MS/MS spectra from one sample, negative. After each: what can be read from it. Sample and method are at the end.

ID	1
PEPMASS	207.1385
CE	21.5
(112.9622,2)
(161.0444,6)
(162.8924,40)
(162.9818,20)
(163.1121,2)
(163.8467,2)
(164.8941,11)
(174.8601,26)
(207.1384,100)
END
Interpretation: The ion is C13H19O2-. Possibly formed in the source. The spectrum may be mixed. RT = 24.1 min

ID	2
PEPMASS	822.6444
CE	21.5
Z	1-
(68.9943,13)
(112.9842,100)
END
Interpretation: Tentative composition C46H89NNaO9-. This ion alone may not settle the call. RT = 24.1 min

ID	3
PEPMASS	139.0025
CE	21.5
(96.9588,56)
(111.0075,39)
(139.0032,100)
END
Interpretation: Reads as inorganic or metal-containing ion. This scan alone may not settle the call. The spectrum may be mixed. RT = 24.4 min

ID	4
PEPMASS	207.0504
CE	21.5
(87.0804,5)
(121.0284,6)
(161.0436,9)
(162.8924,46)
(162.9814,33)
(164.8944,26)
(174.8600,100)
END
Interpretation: Reads as inorganic or metal-containing ion. The spectrum may be mixed. RT = 24.5 min

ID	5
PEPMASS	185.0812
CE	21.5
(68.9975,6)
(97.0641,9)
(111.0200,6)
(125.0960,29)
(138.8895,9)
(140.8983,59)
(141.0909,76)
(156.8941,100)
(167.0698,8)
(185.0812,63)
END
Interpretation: Precursor loses CO2 to 141.0909. The spectrum may be mixed. RT = 24.5 min

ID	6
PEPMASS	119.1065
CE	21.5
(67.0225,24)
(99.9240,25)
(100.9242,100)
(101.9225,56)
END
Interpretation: Reads as inorganic or metal-containing ion. This scan alone may not settle the call. The spectrum may be mixed. RT = 24.6 min

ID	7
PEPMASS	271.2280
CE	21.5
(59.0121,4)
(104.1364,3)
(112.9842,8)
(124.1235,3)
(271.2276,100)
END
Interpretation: Tentative composition C16H31O3-. RT = 24.6 min

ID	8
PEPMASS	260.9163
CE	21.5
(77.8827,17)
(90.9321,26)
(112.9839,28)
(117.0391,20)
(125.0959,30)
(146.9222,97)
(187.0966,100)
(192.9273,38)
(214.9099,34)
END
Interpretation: Reads as inorganic or metal-containing ion. RT = 24.8 min

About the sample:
Sample origin: Solanum lycopersicum
Acquired on: Thermo Q Exactive Plus Orbitrap
Strain: Moneymaker
Treatment: hypoxia (48 h waterlogging)
Material: roots
Extract: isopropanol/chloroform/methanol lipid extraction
Method: C30 reversed phase, negative mode
Run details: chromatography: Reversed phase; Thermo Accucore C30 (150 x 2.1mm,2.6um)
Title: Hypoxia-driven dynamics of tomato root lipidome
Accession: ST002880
